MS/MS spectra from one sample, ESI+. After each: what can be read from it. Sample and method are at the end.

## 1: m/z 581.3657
(211.1447,66)[C11H19N2O2+] (214.1550,152)[C10H20N3O2+] (225.1187,94)[C6H17N4O5+] (228.1308,56)[C5H18N5O5+] (242.1495,100)[C11H20N3O3+] (254.1486,77) (270.1436,999)[C12H20N3O4+] (271.1513,110)[C10H19N6O3+] (272.1434,85)[C20H18N+] (282.1796,47) (283.1420,48) (296.1948,93) (341.2173,45)[C16H29N4O4+] (353.2225,60) (369.9838,44) (383.2287,276)[C18H31N4O5+] (384.2289,108)[C24H32O4+•] (393.0925,53) (412.2582,49) (491.2653,49) (529.3043,63) (535.3430,42)
ID: Ion formula probably C28H49N6O7+. Confidence 0.57. RT = 7.1 min

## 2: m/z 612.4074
(184.0748,156)[C12H10NO+] (200.0332,108)[C11H6NO3+] (211.1451,360) (254.0755,86) (268.2050,119)[C19H26N+] (296.1944,999) (297.2028,234) (299.1636,82)[C19H23O3+] (300.1693,79)[C17H22N3O2+] (311.1772,90) (339.0893,76) (348.2187,131) (355.2571,86) (381.2477,346) (382.2556,194) (397.2415,77)[C14H33N6O7+] (424.2530,105) (426.2132,102) (449.2032,82) (575.1962,77) (594.3967,101)[C29H52N7O6+] (606.6684,77)
ID: Ion formula probably C29H54N7O7+. A better scan would help confirm this. Confidence 0.88. RT = 7.3 min

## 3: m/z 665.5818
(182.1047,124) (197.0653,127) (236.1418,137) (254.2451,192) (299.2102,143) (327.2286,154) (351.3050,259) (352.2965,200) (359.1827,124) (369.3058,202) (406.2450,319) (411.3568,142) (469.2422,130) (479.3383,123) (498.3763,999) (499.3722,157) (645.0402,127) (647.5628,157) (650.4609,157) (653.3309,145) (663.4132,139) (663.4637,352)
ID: Ion formula probably C40H77N2O5+. A better scan would help confirm this. Some main peaks are unassigned, so the spectrum may be mixed. RT = 7.4 min

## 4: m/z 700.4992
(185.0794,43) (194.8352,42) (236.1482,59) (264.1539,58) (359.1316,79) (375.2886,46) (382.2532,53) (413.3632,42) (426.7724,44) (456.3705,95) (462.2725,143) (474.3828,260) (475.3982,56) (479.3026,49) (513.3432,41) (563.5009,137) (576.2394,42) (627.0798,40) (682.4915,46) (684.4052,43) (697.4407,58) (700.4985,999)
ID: No formula scored well. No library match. RT = 7.4 min

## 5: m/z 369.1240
(165.0748,60) (166.0716,93) (189.0289,65) (233.0747,52) (241.1022,53) (243.0596,195) (251.2427,42) (256.1273,134) (257.1335,72)[C20H17+] (259.1517,58) (261.0678,568)[C14H14O3P+] (262.0685,99) (277.0662,81) (279.0774,267)[C14H16O4P+] (280.0871,44) (287.1978,39) (291.0760,48) (295.1959,43) (327.1819,39) (334.1114,38) (351.1192,38) (369.1248,999)[C21H22O4P+ precursor]
ID: C21H22O4P+; most likely C21H21O4P as [M+H]+. No structure assigned. A better scan would help confirm this. Confidence 0.77. RT = 7.4 min.
Ranked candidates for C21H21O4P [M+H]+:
Tris(4-methylphenyl) phosphate, Cc1ccc(OP(=O)(Oc2ccc(C)cc2)Oc2ccc(C)cc2)cc1, p=0.30
Cc1ccc(OP(=O)(Oc2cccc(C)c2)Oc2cccc(C)c2)cc1, p=0.15
Tri-o-tolyl phosphate, Cc1ccccc1OP(=O)(Oc1ccccc1C)Oc1ccccc1C, p=0.12
Tri-m-Tolyl Phosphate, Cc1cccc(OP(=O)(Oc2cccc(C)c2)Oc2cccc(C)c2)c1, p=0.10
(3-methylphenyl) bis(4-methylphenyl) phosphate, Cc1ccc(OP(=O)(Oc2ccc(C)cc2)Oc2cccc(C)c2)cc1, p=0.03
other, p=0.30

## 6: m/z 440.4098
(192.9281,45) (236.0938,37) (239.2589,41) (241.1549,51) (247.1433,28) (282.2833,49) (283.2634,567)[C18H35O2+] (284.2677,42) (285.2706,45) (289.0506,50) (298.1841,33) (299.1786,44) (301.2881,68) (340.3207,999)[C21H42NO2+] (341.3216,183) (364.1224,59) (367.0842,28) (369.1241,65) (381.2885,40) (395.1493,45) (407.0475,42) (440.4049,214)[C27H54NO3+ precursor]
ID: Ion formula probably C27H54NO3+. A better scan would help confirm this. Confidence 0.88. RT = 7.4 min

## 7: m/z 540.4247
(197.1028,14) (198.9754,13) (233.2065,20) (249.1617,11) (269.0001,12) (283.2622,343)[C18H35O2+] (284.2652,39) (300.2925,29) (321.0180,10) (329.1364,13) (340.3211,999)[C21H42NO2+] (341.3254,276) (342.3374,16) (366.3362,65)[C23H44NO2+] (367.3410,18) (372.1861,11) (389.6710,11) (422.3935,20) (472.3576,11) (475.2563,10) (504.2569,10) (540.4293,66)[C31H58NO6+ precursor]
ID: C31H58NO6+; most likely C31H57NO6 as [M+H]+. No structure assigned. Confidence 0.80. RT = 7.5 min.
Ranked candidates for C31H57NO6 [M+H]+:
CCCCCCCCCCCCCCCC(=O)OCCN1C(C)(C)CC(OC(=O)CCC(=O)O)CC1(C)C (in silico), p=0.23
other, p=0.77

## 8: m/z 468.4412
(202.1413,70) (213.0104,60) (248.1513,62) (267.2682,70)[C18H35O+] (284.1239,62) (301.0973,72) (309.1623,66) (311.2950,840)[C20H39O2+] (328.3234,130) (329.3243,64) (337.2044,57) (352.1650,54) (353.2390,91) (354.3389,64) (368.3503,999)[C23H46NO2+] (369.3588,287) (411.3314,63) (412.3997,54) (423.2779,50) (430.3207,77) (450.3056,55) (466.2565,96)
ID: Composition C29H58NO3+; not identified further. A better scan would help confirm this. Confidence 0.96. RT = 8.1 min

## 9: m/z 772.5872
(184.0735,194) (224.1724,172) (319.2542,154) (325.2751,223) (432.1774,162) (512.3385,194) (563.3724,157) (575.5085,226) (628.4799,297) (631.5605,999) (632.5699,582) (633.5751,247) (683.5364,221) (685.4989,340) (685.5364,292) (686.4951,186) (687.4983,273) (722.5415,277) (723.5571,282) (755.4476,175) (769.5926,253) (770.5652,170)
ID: Ion formula probably C43H83NO8P+. A better scan would help confirm this. RT = 8.1 min

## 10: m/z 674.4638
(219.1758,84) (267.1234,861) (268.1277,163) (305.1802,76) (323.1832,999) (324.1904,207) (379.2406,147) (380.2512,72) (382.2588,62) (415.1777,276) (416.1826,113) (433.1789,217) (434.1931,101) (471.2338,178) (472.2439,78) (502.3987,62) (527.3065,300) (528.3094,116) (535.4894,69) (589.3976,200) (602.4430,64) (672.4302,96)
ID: Ion formula probably C39H64NO8+. Another ion of the same compound would help confirm this. RT = 8.2 min

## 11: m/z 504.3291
(173.0942,162)[C10H14NaO+] (180.1402,135) (190.1241,174) (192.0618,99) (208.1389,99) (211.0637,150) (216.0975,106) (236.1290,306)[C13H18NO3+] (248.1006,116)[C12H17NaO4+•] (249.1056,143) (254.1386,222)[C13H20NO4+] (285.1810,121)[C17H26NaO2+] (305.1748,103)[C18H25O4+] (314.1643,122) (332.1793,132) (392.2083,353) (393.2087,130) (444.3078,856)[C25H43NNaO4+] (445.3078,162) (448.2730,155) (501.4345,107) (504.3272,999)[C27H47NNaO6+ precursor]
ID: Ion formula probably C27H47NNaO6+. Confidence 0.54. RT = 8.4 min

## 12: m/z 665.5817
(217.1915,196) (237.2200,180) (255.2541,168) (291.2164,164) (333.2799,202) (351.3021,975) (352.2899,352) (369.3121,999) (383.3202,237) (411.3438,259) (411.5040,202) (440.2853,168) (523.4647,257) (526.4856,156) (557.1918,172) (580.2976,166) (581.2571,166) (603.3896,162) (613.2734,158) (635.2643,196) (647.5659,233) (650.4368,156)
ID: Ion formula probably C40H77N2O5+. RT = 8.4 min

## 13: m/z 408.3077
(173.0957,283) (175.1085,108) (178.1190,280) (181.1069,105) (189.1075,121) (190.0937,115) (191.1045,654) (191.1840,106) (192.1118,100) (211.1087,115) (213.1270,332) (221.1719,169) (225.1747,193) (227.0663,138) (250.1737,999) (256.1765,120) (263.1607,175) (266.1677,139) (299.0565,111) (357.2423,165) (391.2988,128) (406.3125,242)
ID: Ion formula probably C22H43NNaO4+. A better scan would help confirm this. Some main peaks are unassigned, so the spectrum may be mixed. RT = 8.5 min

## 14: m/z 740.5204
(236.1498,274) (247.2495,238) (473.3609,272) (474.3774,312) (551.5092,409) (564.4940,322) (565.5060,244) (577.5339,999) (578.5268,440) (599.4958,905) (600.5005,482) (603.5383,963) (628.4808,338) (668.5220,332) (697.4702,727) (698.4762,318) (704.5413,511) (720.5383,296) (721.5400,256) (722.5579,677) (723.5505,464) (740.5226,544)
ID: C41H75NO8P+; most likely C41H74NO8P as [M+H]+. No structure assigned. RT = 8.6 min

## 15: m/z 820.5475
(184.0730,200) (185.0787,90) (465.3087,52)[C25H47NaO4P+] (474.3755,52) (628.4854,146) (629.4769,61) (637.4811,999) (638.4797,449) (639.4768,120) (650.4468,69) (719.5574,66) (729.5256,85) (734.5242,75) (735.5392,460) (736.5427,173) (761.4702,419)[C41H71NaO9P+] (762.4849,330) (763.5129,159) (764.5380,75) (817.6345,88) (818.6210,108) (820.5455,275)[C44H80NNaO9P+ precursor]
ID: C44H80NNaO9P+; most likely C44H80NO9P as [M+Na]+. No structure assigned. A better scan would help confirm this. Confidence 0.77. RT = 8.7 min

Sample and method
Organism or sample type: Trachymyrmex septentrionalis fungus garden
MS platform: maXis
Run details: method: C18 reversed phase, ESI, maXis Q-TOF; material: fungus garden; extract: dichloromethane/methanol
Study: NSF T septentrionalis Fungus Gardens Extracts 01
